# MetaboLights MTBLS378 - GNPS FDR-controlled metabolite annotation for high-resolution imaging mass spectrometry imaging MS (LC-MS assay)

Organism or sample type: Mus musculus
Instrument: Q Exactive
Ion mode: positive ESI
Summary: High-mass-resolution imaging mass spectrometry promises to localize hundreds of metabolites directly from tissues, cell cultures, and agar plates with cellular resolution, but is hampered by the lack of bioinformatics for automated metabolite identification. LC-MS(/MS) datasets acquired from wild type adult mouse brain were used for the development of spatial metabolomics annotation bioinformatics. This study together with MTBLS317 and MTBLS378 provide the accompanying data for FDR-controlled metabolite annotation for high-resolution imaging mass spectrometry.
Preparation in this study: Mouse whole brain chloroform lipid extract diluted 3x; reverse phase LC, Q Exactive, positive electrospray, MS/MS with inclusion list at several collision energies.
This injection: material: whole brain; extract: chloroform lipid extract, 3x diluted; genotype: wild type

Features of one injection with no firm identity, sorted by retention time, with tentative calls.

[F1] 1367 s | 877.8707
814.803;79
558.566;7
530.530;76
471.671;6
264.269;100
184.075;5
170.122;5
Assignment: Best ion formula, uncertain: C56H113N2O4+. Estimated probability 0.51.
Fragment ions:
  814.803: C54H104NO3+ (loss of C2H9NO)
  264.269: C18H34N+

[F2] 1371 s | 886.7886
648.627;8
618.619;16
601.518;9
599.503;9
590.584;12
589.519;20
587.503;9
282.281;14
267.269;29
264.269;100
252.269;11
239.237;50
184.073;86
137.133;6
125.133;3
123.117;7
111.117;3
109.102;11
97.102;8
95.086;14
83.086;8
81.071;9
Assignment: Small ions: 137.133 C10H17+, 123.117 C9H15+, 109.102 C8H13+, 97.102 C7H13+, 95.086 C7H11+, 83.086 C6H11+, 81.071 C6H9+.

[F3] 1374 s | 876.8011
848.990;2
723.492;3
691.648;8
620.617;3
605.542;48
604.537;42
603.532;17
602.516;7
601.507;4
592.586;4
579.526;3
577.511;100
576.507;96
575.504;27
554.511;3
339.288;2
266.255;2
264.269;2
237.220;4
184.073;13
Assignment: Best ion formula, uncertain: C55H106NO6+.

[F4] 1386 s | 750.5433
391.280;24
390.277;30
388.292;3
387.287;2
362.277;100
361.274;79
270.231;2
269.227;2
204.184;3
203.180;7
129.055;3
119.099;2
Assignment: Ion formula C43H77NO7P+; adduct and structure open. Some main peaks are unassigned, so the spectrum may be mixed.

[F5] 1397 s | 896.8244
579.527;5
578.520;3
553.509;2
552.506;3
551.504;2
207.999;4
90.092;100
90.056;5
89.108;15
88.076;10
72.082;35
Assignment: Small ions: 90.092 C4H12NO+, 89.108 C4H13N2+, 88.076 C4H10NO+.

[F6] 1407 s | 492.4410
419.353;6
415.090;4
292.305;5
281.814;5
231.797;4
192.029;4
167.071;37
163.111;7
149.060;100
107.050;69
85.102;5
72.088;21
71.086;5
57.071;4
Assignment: Tentatively octadecyl 3-(3-tert-butyl-4-hydroxyphenyl)propanoate, CCCCCCCCCCCCCCCCCCOC(=O)CCc1ccc(O)c(C(C)(C)C)c1 or a related isomer (C31H54O3, [M+NH4]+). Estimated probability 0.52.
Fragment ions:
  419.353: C27H47O3+ (loss of C4H11N)
  167.071: C9H11O3+
  163.111: C11H15O+
  149.060: C9H9O2+
  107.050: C7H7O+
  85.102: C6H13+
  71.086: C5H11+
Chance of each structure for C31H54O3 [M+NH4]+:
  0.48 octadecyl 3-(3-tert-butyl-4-hydroxyphenyl)propanoate, CCCCCCCCCCCCCCCCCCOC(=O)CCc1ccc(O)c(C(C)(C)C)c1
  0.04 tetradecyl 3-(3,5-ditert-butyl-4-hydroxyphenyl)propanoate, CCCCCCCCCCCCCCOC(=O)CCc1cc(C(C)(C)C)c(O)c(C(C)(C)C)c1
  0.48 something else

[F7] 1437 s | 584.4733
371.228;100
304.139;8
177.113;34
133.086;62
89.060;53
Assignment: Tentatively CCCCCCCCCCCCCCOCCOCCOCCOCCOCCOCCOCCOCCO or a related isomer (C30H62O9, [M+NH4]+). Class: Organooxygen compounds. Estimated probability 0.51.
Fragment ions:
  371.228: C16H35O9+
  177.113: C8H17O4+
  133.086: C6H13O3+
  89.060: C4H9O2+
Chance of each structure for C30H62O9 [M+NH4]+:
  0.27 CCCCCCCCCCCCCCOCCOCCOCCOCCOCCOCCOCCOCCO
  0.03 CCCCCCCCCCCCC(C)OCCOCCOCCOCCOCCOCCOCCOCCO (in silico)
  0.70 something else

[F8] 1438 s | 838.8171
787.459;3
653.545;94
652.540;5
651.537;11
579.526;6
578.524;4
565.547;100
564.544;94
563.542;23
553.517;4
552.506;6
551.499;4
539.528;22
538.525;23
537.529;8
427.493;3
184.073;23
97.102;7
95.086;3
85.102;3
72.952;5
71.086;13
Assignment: Small ions: 97.102 C7H13+, 71.086 C5H11+.

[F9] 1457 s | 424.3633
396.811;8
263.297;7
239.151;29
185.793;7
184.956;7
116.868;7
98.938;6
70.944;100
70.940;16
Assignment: Best ion formula, uncertain: C22H50NO6+. Some main peaks are unassigned, so the spectrum may be mixed.

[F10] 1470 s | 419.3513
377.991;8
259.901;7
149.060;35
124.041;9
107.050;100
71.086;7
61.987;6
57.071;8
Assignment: Tentatively octadecyl 3-(4-hydroxyphenyl)propanoate, CCCCCCCCCCCCCCCCCCOC(=O)CCc1ccc(O)cc1 or a related isomer (C27H46O3, [M+H]+). Estimated probability 0.51.
Fragment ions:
  149.060: C9H9O2+
  107.050: C7H7O+
  71.086: C5H11+
  57.071: C4H9+
Chance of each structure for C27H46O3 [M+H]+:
  0.22 octadecyl 3-(4-hydroxyphenyl)propanoate, CCCCCCCCCCCCCCCCCCOC(=O)CCc1ccc(O)cc1
  0.22 octadecyl 3-(2-hydroxyphenyl)propanoate, CCCCCCCCCCCCCCCCCCOC(=O)CCc1ccccc1O
  0.56 something else

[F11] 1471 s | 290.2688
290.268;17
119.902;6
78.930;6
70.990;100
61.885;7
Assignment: Best ion formula, uncertain: C16H36NO3+. Some main peaks are unassigned, so the spectrum may be mixed.

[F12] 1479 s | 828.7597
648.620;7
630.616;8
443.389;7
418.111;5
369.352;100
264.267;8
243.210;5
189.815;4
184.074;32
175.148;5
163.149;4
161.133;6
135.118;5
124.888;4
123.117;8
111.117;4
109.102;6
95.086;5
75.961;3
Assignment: Small ions: 161.133 C12H17+, 135.118 C10H15+, 123.117 C9H15+, 95.086 C7H11+.

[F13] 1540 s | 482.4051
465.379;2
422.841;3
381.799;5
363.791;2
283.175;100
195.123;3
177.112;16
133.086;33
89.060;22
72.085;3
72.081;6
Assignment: Ion C25H56NO7+, likely [M+NH4]+ of C25H52O7; structure open. Estimated probability 0.86.
Fragment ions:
  283.175: C12H27O7+
Chance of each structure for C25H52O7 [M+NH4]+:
  0.15 CCCCCCCCCCCCCOCCOCCOCCOCCOCCOCCO
  0.08 CCCCCCCCCCCC(C)OCCOCCOCCOCCOCCOCCO (in silico)
  0.77 something else

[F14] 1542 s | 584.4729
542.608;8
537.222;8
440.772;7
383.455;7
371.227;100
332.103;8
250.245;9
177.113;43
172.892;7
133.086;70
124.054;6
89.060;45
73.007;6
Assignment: Tentatively CCCCCCCCCCCCCCOCCOCCOCCOCCOCCOCCOCCOCCO or a related isomer (C30H62O9, [M+NH4]+). Estimated probability 0.51.
Fragment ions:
  371.227: C16H35O9+
  177.113: C8H17O4+
  133.086: C6H13O3+
  89.060: C4H9O2+
Chance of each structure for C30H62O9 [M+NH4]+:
  0.32 CCCCCCCCCCCCCCOCCOCCOCCOCCOCCOCCOCCOCCO
  0.03 CCCCCCCCCCCCC(C)OCCOCCOCCOCCOCCOCCOCCOCCO (in silico)
  0.65 something else

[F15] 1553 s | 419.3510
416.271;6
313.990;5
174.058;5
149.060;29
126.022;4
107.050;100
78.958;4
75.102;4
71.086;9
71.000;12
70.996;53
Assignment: Best ion formula, uncertain: C27H47O3+. A better scan would help confirm this. Estimated probability 0.69.
Fragment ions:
  149.060: C9H9O2+
  107.050: C7H7O+
  71.086: C5H11+
Chance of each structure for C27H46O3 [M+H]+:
  0.14 octadecyl 3-(4-hydroxyphenyl)propanoate, CCCCCCCCCCCCCCCCCCOC(=O)CCc1ccc(O)cc1
  0.06 3-(4-hydroxyphenyl)propyl octadecanoate, CCCCCCCCCCCCCCCCCC(=O)OCCCc1ccc(O)cc1
  0.05 21-(4-hydroxyphenyl)henicosanoic acid, O=C(O)CCCCCCCCCCCCCCCCCCCCc1ccc(O)cc1
  0.03 3-(4-octadecoxyphenyl)propanoic acid, CCCCCCCCCCCCCCCCCCOc1ccc(CCC(=O)O)cc1
  0.72 something else
